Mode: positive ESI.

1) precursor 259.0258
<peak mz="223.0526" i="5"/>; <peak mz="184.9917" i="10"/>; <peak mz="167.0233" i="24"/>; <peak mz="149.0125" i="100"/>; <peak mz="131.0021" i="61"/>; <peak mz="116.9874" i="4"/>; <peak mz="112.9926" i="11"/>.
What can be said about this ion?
Reads as metal adduct ion. Retention time: 298 s.

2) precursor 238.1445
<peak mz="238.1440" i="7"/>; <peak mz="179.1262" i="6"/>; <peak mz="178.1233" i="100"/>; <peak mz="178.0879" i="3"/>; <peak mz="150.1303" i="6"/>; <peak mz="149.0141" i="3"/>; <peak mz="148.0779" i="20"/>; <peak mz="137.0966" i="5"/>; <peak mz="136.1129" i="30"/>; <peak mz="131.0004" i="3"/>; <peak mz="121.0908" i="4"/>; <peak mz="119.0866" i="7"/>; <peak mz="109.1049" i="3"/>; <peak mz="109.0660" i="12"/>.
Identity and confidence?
Likely formula C13H19NO3 ([M+H]+, ion C13H20NO3+). Retention time: 327 s.
Peak formulas, by exact mass: 109.0660 = C7H9O+ (C6H11NO2 lost) | 119.0866 = C9H11+ (C4H9NO3 lost) | 136.1129 = C9H14N+ (C4H6O3 lost) | 137.0966 = C9H13O+ (C4H7NO2 lost) | 178.1233 = C11H16NO+ (C2H4O2 lost) | 238.1440 = C13H20NO3+ precursor

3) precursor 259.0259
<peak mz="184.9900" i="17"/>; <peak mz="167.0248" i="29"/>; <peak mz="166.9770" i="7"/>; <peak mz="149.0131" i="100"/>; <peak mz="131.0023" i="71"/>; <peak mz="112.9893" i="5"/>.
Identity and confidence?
Reads as metal adduct ion. Retention time: 330 s.

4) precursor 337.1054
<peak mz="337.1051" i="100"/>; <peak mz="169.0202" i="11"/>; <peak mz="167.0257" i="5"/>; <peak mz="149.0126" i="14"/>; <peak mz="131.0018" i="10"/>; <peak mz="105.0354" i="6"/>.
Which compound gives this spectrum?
Composition C18H18NaO5+; not identified further. This ion alone may not settle the call. Retention time: 351 s.

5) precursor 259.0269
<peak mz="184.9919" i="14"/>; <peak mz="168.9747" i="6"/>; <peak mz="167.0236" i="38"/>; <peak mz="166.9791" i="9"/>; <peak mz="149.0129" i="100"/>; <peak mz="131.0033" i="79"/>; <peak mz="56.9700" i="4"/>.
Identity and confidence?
Reads as metal adduct ion. Retention time: 362 s.

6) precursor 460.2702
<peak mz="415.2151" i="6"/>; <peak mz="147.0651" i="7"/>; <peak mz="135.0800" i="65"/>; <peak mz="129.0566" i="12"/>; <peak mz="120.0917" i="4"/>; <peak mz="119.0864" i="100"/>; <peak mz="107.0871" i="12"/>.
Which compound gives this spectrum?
Ranked ion formulas (unconfirmed): C26H38NO6+, score 0.57. If right, neutral C26H37NO6, [M+H]+. If C26H38NO6+: fragments: 415.2151 C24H31O6+, 147.0651 C6H11O4+, 135.0800 C9H11O+, 129.0566 C6H9O3+, 119.0864 C9H11+, 107.0871 C8H11+. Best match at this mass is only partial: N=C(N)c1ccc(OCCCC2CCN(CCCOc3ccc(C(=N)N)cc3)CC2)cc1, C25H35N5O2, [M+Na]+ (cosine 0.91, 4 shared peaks). Retention time: 380 s.

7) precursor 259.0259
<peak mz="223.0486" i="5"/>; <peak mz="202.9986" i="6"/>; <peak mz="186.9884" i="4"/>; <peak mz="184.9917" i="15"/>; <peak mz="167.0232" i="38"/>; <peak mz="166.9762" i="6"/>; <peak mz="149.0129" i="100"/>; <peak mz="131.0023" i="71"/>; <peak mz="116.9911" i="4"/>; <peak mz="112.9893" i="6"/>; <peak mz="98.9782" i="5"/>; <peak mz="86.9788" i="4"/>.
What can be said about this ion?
Reads as metal adduct ion. Retention time: 393 s.

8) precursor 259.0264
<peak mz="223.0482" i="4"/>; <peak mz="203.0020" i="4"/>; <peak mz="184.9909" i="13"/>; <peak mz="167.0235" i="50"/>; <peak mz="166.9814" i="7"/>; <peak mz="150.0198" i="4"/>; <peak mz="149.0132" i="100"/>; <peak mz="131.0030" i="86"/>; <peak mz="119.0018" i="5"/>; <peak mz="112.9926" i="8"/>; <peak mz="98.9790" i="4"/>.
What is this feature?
Reads as metal adduct ion. Retention time: 423 s.

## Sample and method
MS platform: maXis
Run type: blank
Method: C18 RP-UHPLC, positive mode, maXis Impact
Data set: GFOP - Food - Plate3 fermentedLQ
